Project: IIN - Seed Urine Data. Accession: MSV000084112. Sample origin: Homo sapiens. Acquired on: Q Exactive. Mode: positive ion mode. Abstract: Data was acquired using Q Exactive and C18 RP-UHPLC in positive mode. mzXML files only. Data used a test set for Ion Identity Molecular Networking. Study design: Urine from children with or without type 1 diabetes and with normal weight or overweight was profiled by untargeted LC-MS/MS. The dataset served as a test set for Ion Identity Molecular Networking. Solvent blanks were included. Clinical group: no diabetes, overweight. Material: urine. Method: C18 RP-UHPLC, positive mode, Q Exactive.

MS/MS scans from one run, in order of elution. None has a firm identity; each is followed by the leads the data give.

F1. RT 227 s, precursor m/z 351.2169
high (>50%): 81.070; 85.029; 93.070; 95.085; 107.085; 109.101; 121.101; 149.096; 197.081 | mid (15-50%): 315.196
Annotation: Ion C20H31O5+, likely [M+H]+ of C20H30O5; structure open. Estimated probability 0.84.
Peak formulas, by exact mass: 81.070 C6H9+ | 85.029 C4H5O2+ | 93.070 C7H9+ | 95.085 C7H11+ | 107.085 C8H11+ | 109.101 C8H13+ | 121.101 C9H13+ | 149.096 C10H13O+ | 197.081 C10H13O4+ | 315.196 C20H27O3+ (2 H2O lost)
Ranked candidates for C20H30O5 [M+H]+: Chalcolactone, CC1CC(C)C(O)C(C)C(=O)CC(=O)OC(C)C(C)C=CC=CC1=O, p=16% | CC1C2=CC(=O)OC2(O)CC2C1C(O)CC1C(C)(CO)CCCC21C, p=6% | none of these, p=78%

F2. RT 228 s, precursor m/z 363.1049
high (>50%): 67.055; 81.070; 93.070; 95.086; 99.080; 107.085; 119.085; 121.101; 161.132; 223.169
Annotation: Tentative composition C16H20NaO8+. Estimated probability 0.59.
Peak formulas, by exact mass: 67.055 C5H7+ | 81.070 C6H9+ | 93.070 C7H9+ | 95.086 C7H11+ | 99.080 C6H11O+ | 107.085 C8H11+ | 119.085 C9H11+ | 121.101 C9H13+ | 161.132 C12H17+

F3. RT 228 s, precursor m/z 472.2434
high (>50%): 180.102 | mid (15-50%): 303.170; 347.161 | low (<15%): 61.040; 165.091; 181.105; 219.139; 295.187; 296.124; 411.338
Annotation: By mass alone: 165.091 C10H13O2+. Ranked ion formulas (unconfirmed): C25H34N3O6+ (96% of fragment height). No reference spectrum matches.

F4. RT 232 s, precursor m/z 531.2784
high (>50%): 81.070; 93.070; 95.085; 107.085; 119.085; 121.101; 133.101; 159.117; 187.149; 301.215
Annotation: Tentative composition C26H43O11+. Estimated probability 0.78.
Peak formulas, by exact mass: 81.070 C6H9+ | 93.070 C7H9+ | 95.085 C7H11+ | 107.085 C8H11+ | 119.085 C9H11+ | 121.101 C9H13+ | 133.101 C10H13+ | 159.117 C12H15+ | 187.149 C14H19+ | 301.215 C20H29O2+

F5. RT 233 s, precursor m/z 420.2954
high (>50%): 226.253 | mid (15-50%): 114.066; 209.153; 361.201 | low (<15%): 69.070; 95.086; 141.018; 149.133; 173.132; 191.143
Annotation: Ranked ion formulas (unconfirmed): C21H42NO7+ (79% of fragment height). Assuming C21H42NO7+: fragments: 226.253 C15H32N+, 209.153 C13H21O2+, 191.143 C13H19O+, 173.132 C13H17+, 149.133 C11H17+, 141.018 C6H5O4+, 95.086 C7H11+, 69.070 C5H9+. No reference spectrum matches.

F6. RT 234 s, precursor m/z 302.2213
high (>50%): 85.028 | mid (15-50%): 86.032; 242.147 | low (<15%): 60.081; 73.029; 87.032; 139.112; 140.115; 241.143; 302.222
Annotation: By mass alone: 139.112 C9H15O+, 85.028 C4H5O2+, 60.081 C3H10N+. No formula scored well. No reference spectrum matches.

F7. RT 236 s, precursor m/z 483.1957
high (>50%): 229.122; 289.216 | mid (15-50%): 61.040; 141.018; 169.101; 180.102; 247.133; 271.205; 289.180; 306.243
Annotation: By mass alone: 169.101 C13H13+. Ranked ion formulas (unconfirmed): C22H31N2O10+ (92% of fragment height). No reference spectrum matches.

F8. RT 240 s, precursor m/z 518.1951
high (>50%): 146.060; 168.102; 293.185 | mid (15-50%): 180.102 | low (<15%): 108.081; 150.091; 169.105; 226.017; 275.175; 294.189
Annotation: By mass alone: 150.091 C9H12NO+, 108.081 C7H10N+. Ranked ion formulas (unconfirmed): C25H32N3O7S+ (96% of fragment height). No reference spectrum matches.

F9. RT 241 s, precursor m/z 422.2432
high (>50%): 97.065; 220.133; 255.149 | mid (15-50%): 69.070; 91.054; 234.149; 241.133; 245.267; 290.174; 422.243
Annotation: Ranked ion formulas (unconfirmed): C25H32N3O3+ (83% of fragment height). If right, neutral C25H31N3O3, [M+H]+. Assuming C25H32N3O3+: fragment formulas: 290.174 C17H24NO3+, 255.149 C16H19N2O+, 241.133 C15H17N2O+, 234.149 C14H20NO2+, 220.133 C13H18NO2+, 97.065 C6H9O+, 91.054 C7H7+, 69.070 C5H9+. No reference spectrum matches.

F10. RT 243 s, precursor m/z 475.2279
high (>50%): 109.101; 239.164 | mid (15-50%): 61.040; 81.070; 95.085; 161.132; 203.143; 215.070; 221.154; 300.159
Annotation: Ranked ion formulas (unconfirmed): C21H35N2O10+ (100% of fragment height). Assuming C21H35N2O10+: fragments: 300.159 C18H22NO3+, 239.164 C14H23O3+, 221.154 C14H21O2+, 215.070 C13H11O3+, 203.143 C14H19O+, 161.132 C12H17+, 109.101 C8H13+, 95.085 C7H11+, 81.070 C6H9+. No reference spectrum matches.

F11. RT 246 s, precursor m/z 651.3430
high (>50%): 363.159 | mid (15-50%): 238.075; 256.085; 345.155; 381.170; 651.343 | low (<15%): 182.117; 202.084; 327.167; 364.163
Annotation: Ranked ion formulas (unconfirmed): C30H56N2O9PS+ (100% of fragment height). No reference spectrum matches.

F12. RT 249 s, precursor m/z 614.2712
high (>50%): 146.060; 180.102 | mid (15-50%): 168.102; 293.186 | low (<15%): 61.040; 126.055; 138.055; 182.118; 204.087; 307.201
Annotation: By mass alone: 138.055 C7H8NO2+, 126.055 C6H8NO2+. No formula scored well. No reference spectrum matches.

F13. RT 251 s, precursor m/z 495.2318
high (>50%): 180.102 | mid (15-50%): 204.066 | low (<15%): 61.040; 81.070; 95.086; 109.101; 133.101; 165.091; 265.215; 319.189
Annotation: By mass alone: 165.091 C10H13O2+, 133.101 C10H13+, 109.101 C8H13+, 95.086 C7H11+, 81.070 C6H9+. No formula scored well. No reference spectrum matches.

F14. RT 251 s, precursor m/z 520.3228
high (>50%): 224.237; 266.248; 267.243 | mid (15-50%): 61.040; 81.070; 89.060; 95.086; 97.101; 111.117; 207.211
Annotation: By mass alone: 111.117 C8H15+, 97.101 C7H13+, 95.086 C7H11+, 89.060 C4H9O2+, 81.070 C6H9+. No formula scored well. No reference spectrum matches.

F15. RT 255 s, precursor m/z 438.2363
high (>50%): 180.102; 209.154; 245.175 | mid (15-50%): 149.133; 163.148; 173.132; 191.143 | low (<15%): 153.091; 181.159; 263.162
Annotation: By mass alone: 173.132 C13H17+, 163.148 C12H19+, 149.133 C11H17+. No formula scored well. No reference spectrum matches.

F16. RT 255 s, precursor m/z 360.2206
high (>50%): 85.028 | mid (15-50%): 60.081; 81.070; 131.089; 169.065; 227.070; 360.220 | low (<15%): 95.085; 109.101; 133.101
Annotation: Tentative composition C18H34NO4S+. A better scan would help confirm this. Estimated probability 0.76.
Peak formulas, by exact mass: 60.081 C3H10N+ | 81.070 C6H9+ | 85.028 C4H5O2+ | 95.085 C7H11+ | 109.101 C8H13+ | 131.089 C7H15S+ | 133.101 C10H13+ | 169.065 C12H9O+ | 360.220 C18H34NO4S+ (precursor)

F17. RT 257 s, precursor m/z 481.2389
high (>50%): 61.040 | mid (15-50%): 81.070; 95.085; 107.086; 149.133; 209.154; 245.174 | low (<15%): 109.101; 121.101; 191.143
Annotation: Ranked ion formulas (unconfirmed): C20H37N2O11+ (100% of fragment height). Assuming C20H37N2O11+: peaks explained: 245.174 C13H25O4+, 209.154 C13H21O2+, 191.143 C13H19O+, 149.133 C11H17+, 121.101 C9H13+, 109.101 C8H13+, 107.086 C8H11+, 95.085 C7H11+, 81.070 C6H9+. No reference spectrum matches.

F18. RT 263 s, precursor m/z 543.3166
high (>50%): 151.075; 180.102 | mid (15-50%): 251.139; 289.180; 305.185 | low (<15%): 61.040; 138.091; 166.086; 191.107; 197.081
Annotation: By mass alone: 138.091 C8H12NO+. Ranked ion formulas (unconfirmed): C29H43N4O6+ (100% of fragment height). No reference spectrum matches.

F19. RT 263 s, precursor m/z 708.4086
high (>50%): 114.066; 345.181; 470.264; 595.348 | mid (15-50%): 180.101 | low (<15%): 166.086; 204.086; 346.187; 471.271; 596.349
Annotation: By mass alone: 114.066 C4H8N3O+. Ranked ion formulas (unconfirmed): C33H62N3O11S+ (89% of fragment height). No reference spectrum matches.

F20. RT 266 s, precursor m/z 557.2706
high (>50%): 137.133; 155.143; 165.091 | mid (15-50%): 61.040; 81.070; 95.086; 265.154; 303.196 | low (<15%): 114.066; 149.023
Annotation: By mass alone: 155.143 C10H19O+, 137.133 C10H17+, 114.066 C4H8N3O+, 95.086 C7H11+, 81.070 C6H9+. Ranked ion formulas (unconfirmed): C26H41N2O11+ (87% of fragment height). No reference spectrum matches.

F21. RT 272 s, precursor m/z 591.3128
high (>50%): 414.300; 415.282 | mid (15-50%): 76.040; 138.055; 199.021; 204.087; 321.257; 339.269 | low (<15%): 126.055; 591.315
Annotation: The ion is C30H48NaO10+. This ion alone may not settle the call.

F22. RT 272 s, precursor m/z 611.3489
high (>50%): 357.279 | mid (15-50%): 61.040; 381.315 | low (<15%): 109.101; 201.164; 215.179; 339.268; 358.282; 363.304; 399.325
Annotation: By mass alone: 109.101 C8H13+. No formula scored well. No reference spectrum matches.

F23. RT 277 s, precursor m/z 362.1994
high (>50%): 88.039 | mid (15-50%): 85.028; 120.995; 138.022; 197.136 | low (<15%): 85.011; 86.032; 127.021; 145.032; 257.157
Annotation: Tentative composition C17H32NO5S+. Estimated probability 0.60.
Peak formulas, by exact mass: 85.011 C4H5S+ | 85.028 C4H5O2+ | 88.039 C3H6NO2+ | 120.995 C3H5O3S+ | 127.021 C6H7OS+ | 138.022 C3H8NO3S+ | 145.032 C6H9O2S+ | 197.136 C12H21S+ | 257.157 C14H25O2S+

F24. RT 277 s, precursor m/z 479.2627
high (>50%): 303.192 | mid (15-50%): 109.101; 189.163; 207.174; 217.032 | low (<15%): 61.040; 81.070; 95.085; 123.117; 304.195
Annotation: Tentative composition C26H39O8+. This ion alone may not settle the call.

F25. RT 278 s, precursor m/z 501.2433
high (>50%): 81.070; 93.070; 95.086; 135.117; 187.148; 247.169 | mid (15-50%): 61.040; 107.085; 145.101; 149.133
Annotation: Ranked ion formulas (unconfirmed): C23H37N2O10+ (100% of fragment height). Assuming C23H37N2O10+: peaks explained: 247.169 C16H23O2+, 187.148 C14H19+, 149.133 C11H17+, 145.101 C11H13+, 135.117 C10H15+, 107.085 C8H11+, 95.086 C7H11+, 93.070 C7H9+, 81.070 C6H9+. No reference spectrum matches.

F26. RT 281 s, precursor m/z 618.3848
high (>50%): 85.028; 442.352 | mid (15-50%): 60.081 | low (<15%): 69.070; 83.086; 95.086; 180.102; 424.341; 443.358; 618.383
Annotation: Ion C31H56NO11+, likely [M+H]+ of C31H55NO11; structure open. Class: Fatty Acyls. Estimated probability 0.84.
Peak formulas, by exact mass: 60.081 C3H10N+ | 69.070 C5H9+ | 83.086 C6H11+ | 85.028 C4H5O2+ | 95.086 C7H11+ | 180.102 C10H14NO2+ | 424.341 C25H46NO4+ | 442.352 C25H48NO5+ | 618.383 C31H56NO11+ (precursor)

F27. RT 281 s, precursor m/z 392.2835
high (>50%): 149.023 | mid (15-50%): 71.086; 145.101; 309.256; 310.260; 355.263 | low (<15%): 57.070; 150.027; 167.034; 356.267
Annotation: By mass alone: 145.101 C11H13+, 71.086 C5H11+, 57.070 C4H9+. No formula scored well. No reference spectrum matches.

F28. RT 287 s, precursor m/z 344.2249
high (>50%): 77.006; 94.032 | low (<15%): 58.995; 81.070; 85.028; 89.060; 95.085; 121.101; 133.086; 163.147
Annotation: The ion is C18H34NO3S+. A better scan would help confirm this. Estimated probability 0.91.
Peak formulas, by exact mass: 77.006 C2H5OS+ | 85.028 C4H5O2+ | 94.032 C2H8NOS+ | 163.147 C12H19+

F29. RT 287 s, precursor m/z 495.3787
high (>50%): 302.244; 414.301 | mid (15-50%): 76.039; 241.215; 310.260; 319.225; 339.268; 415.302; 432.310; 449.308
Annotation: Tentative composition C28H51N2O5+. A better scan would help confirm this. Estimated probability 0.73.
Peak formulas, by exact mass: 76.039 C2H6NO2+ | 241.215 C15H29O2+ | 414.301 C26H40NO3+ (C2H11NO2 lost) | 432.310 C26H42NO4+ (C2H9NO lost)

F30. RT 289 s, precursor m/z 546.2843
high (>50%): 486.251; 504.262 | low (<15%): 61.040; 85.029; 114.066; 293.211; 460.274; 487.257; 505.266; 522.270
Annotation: By mass alone: 114.066 C4H8N3O+, 85.029 C4H5O2+. No formula scored well. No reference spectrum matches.

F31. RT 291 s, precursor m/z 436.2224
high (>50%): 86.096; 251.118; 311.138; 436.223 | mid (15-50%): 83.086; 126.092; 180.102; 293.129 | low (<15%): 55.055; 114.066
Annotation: Ranked ion formulas (unconfirmed): C25H30N3O4+ (97% of fragment height). If right, neutral C25H29N3O4, [M+H]+. Assuming C25H30N3O4+: fragments: 311.138 C18H19N2O3+, 293.129 C18H17N2O2+, 251.118 C16H15N2O+, 180.102 C10H14NO2+, 126.092 C7H12NO+, 114.066 C4H8N3O+, 86.096 C5H12N+, 83.086 C6H11+, 55.055 C4H7+. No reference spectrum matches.

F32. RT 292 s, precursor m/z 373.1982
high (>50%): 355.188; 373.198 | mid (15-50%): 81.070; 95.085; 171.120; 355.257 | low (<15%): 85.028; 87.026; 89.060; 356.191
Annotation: Ion C20H30NaO5+, likely [M+Na]+ of C20H30O5; structure open. Class: Prenol lipids. Estimated probability 0.79.
Peak formulas, by exact mass: 81.070 C6H9+ | 85.028 C4H5O2+ | 95.085 C7H11+ | 355.188 C20H28NaO4+ (H2O lost) | 373.198 C20H30NaO5+ (precursor)

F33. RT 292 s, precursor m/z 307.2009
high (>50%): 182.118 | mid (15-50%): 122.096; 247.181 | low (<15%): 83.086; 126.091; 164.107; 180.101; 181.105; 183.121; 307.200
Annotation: Tentative composition C17H27N2O3+. Estimated probability 0.51.
Peak formulas, by exact mass: 83.086 C6H11+ | 122.096 C8H12N+ | 126.091 C7H12NO+ | 164.107 C10H14NO+ | 180.101 C10H14NO2+ | 182.118 C10H16NO2+ | 247.181 C15H23N2O+ (C2H4O2 lost) | 307.200 C17H27N2O3+ (precursor)

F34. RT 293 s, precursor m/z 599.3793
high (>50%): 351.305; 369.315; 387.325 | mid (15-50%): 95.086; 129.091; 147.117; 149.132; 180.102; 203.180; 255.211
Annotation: Ion C32H55O10+, likely [M+H]+ of C32H54O10; structure open. Class: Steroids and steroid derivatives. Estimated probability 0.78.
Peak formulas, by exact mass: 95.086 C7H11+ | 129.091 C7H13O2+ | 147.117 C11H15+ | 149.132 C11H17+ | 203.180 C15H23+ | 255.211 C19H27+ | 369.315 C26H41O+ | 387.325 C26H43O2+
